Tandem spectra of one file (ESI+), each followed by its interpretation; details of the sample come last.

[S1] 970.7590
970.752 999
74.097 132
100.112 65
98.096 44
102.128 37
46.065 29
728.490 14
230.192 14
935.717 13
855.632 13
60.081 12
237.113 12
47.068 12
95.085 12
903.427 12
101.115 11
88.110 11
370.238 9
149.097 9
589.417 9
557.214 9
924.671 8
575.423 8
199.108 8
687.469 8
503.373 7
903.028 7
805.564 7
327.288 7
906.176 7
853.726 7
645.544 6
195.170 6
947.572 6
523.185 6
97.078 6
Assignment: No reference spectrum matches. No formula scored well. Small ions: 102.128 C6H16N+, 100.112 C6H14N+, 98.096 C6H12N+, 95.085 C7H11+, 60.081 C3H10N+, 46.065 C2H8N+.

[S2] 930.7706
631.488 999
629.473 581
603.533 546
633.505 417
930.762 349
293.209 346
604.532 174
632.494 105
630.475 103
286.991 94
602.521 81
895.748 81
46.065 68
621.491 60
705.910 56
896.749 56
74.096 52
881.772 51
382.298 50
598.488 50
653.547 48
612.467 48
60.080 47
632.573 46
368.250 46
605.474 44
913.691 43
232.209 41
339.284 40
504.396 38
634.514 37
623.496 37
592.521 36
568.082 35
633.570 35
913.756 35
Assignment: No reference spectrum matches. No formula scored well. Small ions: 74.096 C4H12N+, 46.065 C2H8N+.

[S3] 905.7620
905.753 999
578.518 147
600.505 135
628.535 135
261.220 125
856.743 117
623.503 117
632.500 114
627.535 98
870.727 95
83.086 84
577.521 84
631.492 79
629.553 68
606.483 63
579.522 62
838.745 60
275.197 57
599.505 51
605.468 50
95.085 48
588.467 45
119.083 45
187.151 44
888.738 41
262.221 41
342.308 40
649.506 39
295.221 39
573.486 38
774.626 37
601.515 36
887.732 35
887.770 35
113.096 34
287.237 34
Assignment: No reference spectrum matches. No formula scored well. Small ions: 113.096 C7H13O+, 95.085 C7H11+, 83.086 C6H11+.

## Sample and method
Sample origin: Homo sapiens
Mass spectrometer: 6545 Q-TOF LC/MS
Project: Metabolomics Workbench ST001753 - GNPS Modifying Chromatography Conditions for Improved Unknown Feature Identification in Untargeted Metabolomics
